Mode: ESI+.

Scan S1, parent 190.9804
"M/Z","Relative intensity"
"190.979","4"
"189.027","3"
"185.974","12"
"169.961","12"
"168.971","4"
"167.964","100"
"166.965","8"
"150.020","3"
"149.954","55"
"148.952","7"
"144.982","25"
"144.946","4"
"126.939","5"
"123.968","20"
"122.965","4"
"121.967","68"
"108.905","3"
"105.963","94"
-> Reads as inorganic or metal-containing ion. Estimated probability 0.80. tR 12.5 min.

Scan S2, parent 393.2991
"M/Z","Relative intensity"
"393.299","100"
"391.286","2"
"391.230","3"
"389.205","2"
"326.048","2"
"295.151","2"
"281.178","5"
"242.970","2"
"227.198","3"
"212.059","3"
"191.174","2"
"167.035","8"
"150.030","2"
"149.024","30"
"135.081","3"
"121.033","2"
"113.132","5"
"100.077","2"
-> Best ion formula, uncertain: C24H41O4+. Estimated probability 0.59. tR 12.1 min.

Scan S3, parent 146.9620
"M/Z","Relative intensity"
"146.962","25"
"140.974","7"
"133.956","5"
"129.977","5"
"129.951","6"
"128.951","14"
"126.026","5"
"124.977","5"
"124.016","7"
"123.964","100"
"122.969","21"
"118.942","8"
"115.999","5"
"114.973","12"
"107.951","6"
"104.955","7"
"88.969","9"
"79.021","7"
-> Reads as inorganic or metal-containing ion. A better scan would help confirm this. Estimated probability 0.78. tR 13.0 min.

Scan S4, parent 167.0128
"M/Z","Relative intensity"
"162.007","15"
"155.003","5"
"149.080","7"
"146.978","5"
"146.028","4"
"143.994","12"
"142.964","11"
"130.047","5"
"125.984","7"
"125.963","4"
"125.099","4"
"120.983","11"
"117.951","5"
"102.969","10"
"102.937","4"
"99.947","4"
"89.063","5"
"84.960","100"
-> Reads as inorganic or metal-containing ion. Estimated probability 0.80. tR 12.6 min.

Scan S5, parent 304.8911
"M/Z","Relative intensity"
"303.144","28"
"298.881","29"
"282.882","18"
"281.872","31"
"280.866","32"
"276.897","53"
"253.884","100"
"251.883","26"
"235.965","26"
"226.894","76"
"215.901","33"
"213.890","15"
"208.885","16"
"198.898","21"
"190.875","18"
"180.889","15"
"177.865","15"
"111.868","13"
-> Reads as inorganic or metal-containing ion. Estimated probability 0.80. tR 12.8 min.

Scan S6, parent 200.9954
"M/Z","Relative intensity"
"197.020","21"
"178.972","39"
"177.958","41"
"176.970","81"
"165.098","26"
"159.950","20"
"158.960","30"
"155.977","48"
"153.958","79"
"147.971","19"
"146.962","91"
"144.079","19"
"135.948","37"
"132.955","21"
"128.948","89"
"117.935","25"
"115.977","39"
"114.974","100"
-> Reads as inorganic or metal-containing ion. A better scan would help confirm this. Estimated probability 0.78. tR 12.6 min.

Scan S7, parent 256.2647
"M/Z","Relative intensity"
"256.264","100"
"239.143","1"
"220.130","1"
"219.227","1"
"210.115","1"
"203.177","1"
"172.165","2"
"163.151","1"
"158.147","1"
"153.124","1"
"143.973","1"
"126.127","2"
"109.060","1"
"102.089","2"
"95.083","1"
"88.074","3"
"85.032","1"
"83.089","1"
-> Composition C16H34NO+; not identified further. A better scan would help confirm this. tR 12.0 min.

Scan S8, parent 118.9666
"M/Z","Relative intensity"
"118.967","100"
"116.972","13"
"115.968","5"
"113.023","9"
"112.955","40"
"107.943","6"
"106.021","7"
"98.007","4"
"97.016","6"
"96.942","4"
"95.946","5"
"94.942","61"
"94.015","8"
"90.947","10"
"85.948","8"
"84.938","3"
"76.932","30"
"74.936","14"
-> Reads as inorganic or metal-containing ion. Estimated probability 0.80. tR 12.5 min.

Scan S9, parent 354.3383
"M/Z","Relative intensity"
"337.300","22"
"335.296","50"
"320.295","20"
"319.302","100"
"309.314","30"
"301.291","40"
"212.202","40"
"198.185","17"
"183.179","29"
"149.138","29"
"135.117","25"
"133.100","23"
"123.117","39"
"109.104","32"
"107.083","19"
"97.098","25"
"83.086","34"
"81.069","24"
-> Mass differences fit H2O + NH3 to 319.302. Composition C22H44NO2+; not identified further. A better scan would help confirm this. tR 12.0 min.

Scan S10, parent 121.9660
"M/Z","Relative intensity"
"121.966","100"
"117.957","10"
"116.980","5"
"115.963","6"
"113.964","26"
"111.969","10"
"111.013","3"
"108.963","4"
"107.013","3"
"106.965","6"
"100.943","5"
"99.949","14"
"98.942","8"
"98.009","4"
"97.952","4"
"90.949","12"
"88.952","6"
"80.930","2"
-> Reads as inorganic or metal-containing ion. Estimated probability 0.80. tR 12.5 min.

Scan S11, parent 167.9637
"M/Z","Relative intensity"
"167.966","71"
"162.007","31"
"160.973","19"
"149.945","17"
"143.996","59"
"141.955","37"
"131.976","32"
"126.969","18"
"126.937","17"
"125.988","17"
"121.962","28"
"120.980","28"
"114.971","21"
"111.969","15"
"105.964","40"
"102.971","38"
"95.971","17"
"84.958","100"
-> Reads as inorganic or metal-containing ion. A better scan would help confirm this. Estimated probability 0.78. tR 12.6 min.

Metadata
MS platform: maXis
Run type: blank
Title: AMG 500 09202016
Keywords: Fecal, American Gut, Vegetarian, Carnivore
